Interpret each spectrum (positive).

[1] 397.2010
{"ms2": [[397.2002, 100.0, "precursor"], [263.1288, 26.0, "C15H19O4+"], [135.0806, 24.7, "C9H11O+"], [207.1017, 19.3, "C12H15O3+"], [119.0865, 18.3, "C9H11+"], [133.0652, 11.4, "C9H9O+"], [107.0867, 7.9, "C8H11+"], [101.0244, 4.3, "C4H5O3+"], [171.1171, 3.4, "C13H15+"], [157.1021, 3.1, "C12H13+"], [133.1010, 3.1, "C10H13+"], [199.1114, 3.1, "C14H15O+"], [149.0965, 3.0, "C10H13O+"], [129.0550, 3.0, "C6H9O3+"], [145.1012, 2.9, "C11H13+"], [91.0584, 2.2], [95.0516, 2.1], [105.0719, 2.1], [217.1242, 1.6, "C14H17O2+"], [111.0430, 1.4], [156.0911, 1.3], [175.1148, 1.3], [159.0820, 1.2], [131.0823, 1.1], [159.1179, 1.1, "C12H15+"], [83.0522, 1.1], [173.1020, 1.1], [117.0747, 1.0], [161.1039, 0.8], [57.0368, 0.8], [142.0797, 0.8], [245.1274, 0.8], [79.0586, 0.7], [161.0942, 0.7], [187.1067, 0.6], [147.1174, 0.6]]}
Annotation?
Ion formula probably C24H29O5+. It comes off at 68 s.
Possible structures for C24H30O6 [M+H-H2O]+ (probability): Dimethyldibenzylidene sorbitol, Cc1ccc(C2OC3COC(c4ccc(C)c(C)c4)OC3C(C(O)CO)O2)cc1C 0.10; Cc1cc(C)cc(C2OC3COC(c4cc(C)cc(C)c4)OC3C(C(O)CO)O2)c1 0.03; none of these 0.87

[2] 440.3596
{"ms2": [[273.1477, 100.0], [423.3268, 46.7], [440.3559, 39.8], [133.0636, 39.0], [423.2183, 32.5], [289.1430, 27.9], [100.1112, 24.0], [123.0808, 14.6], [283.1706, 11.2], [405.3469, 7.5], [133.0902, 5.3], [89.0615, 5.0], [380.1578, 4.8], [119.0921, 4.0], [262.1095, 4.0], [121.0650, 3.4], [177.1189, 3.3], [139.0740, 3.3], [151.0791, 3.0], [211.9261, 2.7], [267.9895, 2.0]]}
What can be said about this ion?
Ion formula probably C22H50NO7+. A better scan would help confirm this. It comes off at 69 s.

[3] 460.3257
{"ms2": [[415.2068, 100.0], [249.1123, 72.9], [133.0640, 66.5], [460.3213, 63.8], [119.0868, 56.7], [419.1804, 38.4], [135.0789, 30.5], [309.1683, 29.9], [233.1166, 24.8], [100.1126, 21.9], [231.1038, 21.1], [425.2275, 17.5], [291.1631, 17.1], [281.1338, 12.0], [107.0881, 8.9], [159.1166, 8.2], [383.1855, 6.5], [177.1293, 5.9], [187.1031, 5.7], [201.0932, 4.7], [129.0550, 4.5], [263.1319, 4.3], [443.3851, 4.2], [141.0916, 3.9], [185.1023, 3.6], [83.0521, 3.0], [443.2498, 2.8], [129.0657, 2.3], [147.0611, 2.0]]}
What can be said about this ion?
Low-mass fragments fit 119.0868 C9H11+, 100.1126 C6H14N+. It comes off at 69 s.

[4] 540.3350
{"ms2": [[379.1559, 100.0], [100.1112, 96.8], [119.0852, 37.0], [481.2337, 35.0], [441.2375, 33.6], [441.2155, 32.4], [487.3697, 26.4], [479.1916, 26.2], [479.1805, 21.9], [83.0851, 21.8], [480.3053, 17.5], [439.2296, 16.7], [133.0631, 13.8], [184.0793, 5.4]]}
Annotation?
Low-mass fragments fit 100.1112 C6H14N+, 83.0851 C6H11+. It comes off at 69 s.

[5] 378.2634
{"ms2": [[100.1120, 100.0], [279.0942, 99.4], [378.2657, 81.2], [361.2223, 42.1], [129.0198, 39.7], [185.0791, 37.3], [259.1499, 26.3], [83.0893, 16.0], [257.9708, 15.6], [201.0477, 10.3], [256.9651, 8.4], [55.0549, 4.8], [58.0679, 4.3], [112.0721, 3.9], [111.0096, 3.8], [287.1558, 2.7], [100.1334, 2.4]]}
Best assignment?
Ion formula probably C22H36NO4+. A better scan would help confirm this. It comes off at 73 s.

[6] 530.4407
{"ms2": [[281.2470, 100.0, "C18H33O2+"], [317.2689, 61.3, "C18H37O4+"], [88.0767, 37.7, "C4H10NO+"], [88.1122, 36.9, "C5H14N+"], [299.2563, 33.5], [249.1120, 32.0], [100.1125, 31.2, "C6H14N+"], [389.2722, 26.7], [513.4167, 24.1, "C30H57O6+ loss of NH3"], [263.2378, 22.7, "C18H31O+"], [245.2258, 20.5, "C18H29+"], [479.1891, 20.1], [495.3935, 16.8], [231.0993, 16.3], [520.3264, 14.4], [133.0655, 14.3, "C9H9O+"], [279.2301, 13.2], [116.1054, 10.5], [431.1772, 9.8], [477.3853, 8.6], [309.1768, 8.6], [119.0877, 7.6], [470.1694, 7.2], [459.3868, 7.1, "C30H51O3+ loss of H9NO3"], [197.1546, 7.1, "C12H21O2+"], [417.3658, 6.1], [189.1648, 5.0, "C14H21+"], [155.1445, 4.9, "C10H19O+"], [425.2392, 4.9], [59.0635, 4.8], [291.1542, 4.8], [309.1595, 4.7], [109.1057, 4.6], [517.3062, 4.3], [513.2981, 4.3], [471.2666, 4.1]]}
Best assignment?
Ion formula probably C30H60NO6+. It comes off at 74 s.

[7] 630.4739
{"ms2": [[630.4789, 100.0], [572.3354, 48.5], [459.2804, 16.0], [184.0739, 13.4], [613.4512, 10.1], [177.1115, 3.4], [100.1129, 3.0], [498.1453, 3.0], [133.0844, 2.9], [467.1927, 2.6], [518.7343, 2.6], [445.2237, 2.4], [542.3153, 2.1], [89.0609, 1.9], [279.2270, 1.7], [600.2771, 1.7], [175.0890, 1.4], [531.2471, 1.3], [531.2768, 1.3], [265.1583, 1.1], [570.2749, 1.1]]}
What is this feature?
Ion C31H68NO11+, likely [M+NH4]+ of C31H64O11; structure open. It comes off at 75 s.

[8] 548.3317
{"ms2": [[548.3353, 100.0, "precursor"], [184.0726, 50.5, "C5H15NO4P+"], [505.2353, 13.2], [449.1859, 6.4], [487.2166, 4.1], [475.1084, 3.1], [125.0030, 2.9], [100.1146, 2.2], [407.2671, 2.2], [531.1812, 2.2], [243.0157, 2.1], [531.2118, 1.8], [86.0999, 1.5], [488.2508, 1.2]]}
What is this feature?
Ion formula probably C27H51NO8P+. It comes off at 77 s.

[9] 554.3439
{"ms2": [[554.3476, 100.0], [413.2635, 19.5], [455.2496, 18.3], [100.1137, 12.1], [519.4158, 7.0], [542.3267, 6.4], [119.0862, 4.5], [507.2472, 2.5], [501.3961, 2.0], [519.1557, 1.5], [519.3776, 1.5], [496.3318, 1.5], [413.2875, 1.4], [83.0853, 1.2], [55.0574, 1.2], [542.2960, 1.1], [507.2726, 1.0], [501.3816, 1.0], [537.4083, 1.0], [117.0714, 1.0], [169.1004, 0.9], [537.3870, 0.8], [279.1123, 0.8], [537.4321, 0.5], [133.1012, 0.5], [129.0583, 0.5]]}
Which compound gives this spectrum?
Low-mass fragments fit 119.0862 C9H11+, 83.0853 C6H11+. It comes off at 77 s.

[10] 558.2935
{"ms2": [[558.2955, 100.0, "precursor"], [499.2239, 12.7, "C23H41KO7P+ loss of C3H9N"], [502.2688, 10.4, "C23H46KNO6P+ loss of C3H4O"], [104.1084, 6.2, "C5H14NO+"], [319.2000, 5.6], [162.9474, 2.0], [540.4056, 1.5], [455.1828, 1.3, "C20H35KNO6P+•"], [88.0791, 1.2]]}
Annotation?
A weak lead: LPC 18:2, C26H50NO7P, [M+K]+. This ion alone may not settle the call. It comes off at 77 s.

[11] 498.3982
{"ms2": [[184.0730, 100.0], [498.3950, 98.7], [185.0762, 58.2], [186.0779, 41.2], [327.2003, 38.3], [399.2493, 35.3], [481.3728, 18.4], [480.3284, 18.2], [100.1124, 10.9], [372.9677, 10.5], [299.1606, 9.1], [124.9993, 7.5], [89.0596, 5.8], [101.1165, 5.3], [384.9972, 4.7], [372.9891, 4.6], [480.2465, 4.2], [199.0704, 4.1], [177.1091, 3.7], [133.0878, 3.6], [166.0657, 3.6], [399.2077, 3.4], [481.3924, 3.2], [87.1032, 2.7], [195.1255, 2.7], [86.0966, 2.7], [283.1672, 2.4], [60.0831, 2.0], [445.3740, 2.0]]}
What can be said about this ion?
Neutral losses: NH3 to 481.3728. Low-mass fragments fit 100.1124 C6H14N+, 89.0596 C4H9O2+. It comes off at 81 s.

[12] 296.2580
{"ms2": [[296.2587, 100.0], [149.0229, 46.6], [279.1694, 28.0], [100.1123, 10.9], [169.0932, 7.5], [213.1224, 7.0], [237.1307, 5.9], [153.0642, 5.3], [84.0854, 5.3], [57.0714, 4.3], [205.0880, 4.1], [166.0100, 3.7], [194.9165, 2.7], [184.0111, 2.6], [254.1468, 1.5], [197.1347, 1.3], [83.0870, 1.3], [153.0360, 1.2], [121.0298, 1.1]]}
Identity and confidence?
Ion formula probably C18H34NO2+. A better scan would help confirm this. It comes off at 86 s.

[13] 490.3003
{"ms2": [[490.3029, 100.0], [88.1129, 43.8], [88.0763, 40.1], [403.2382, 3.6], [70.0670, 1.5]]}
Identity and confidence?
Low-mass fragments fit 88.1129 C5H14N+, 88.0763 C4H10NO+. Ranked ion formulas (unconfirmed): C24H44NO9+, score 0.34. It comes off at 87 s.

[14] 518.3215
{"ms2": [[518.3202, 100.0, "precursor"], [459.2471, 33.6, "C21H41NaO7P+ loss of C3H9N"], [313.2727, 10.4, "C19H37O3+"], [146.9805, 6.5], [104.1049, 1.1], [257.2466, 0.8], [88.1128, 0.7]]}
What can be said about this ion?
A weak lead: LPC 16:0, C24H50NO7P, [M+Na]+. It comes off at 87 s.

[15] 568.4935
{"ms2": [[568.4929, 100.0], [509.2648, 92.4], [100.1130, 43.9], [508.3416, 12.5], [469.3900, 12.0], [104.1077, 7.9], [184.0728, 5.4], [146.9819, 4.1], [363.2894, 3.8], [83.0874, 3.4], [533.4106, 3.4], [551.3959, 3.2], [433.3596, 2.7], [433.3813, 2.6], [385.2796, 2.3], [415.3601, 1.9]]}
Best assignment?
Low-mass fragments fit 104.1077 C5H14NO+, 100.1130 C6H14N+. It comes off at 87 s.

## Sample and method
Sample origin: Homo sapiens
Study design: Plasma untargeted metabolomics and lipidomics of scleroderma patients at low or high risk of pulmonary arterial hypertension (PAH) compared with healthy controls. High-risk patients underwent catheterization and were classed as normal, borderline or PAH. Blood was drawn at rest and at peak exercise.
Sample metadata: clinical group: scleroderma with PAH; treatment: rest; material: plasma; method: reversed-phase LC-MS, positive mode, QTOF
Data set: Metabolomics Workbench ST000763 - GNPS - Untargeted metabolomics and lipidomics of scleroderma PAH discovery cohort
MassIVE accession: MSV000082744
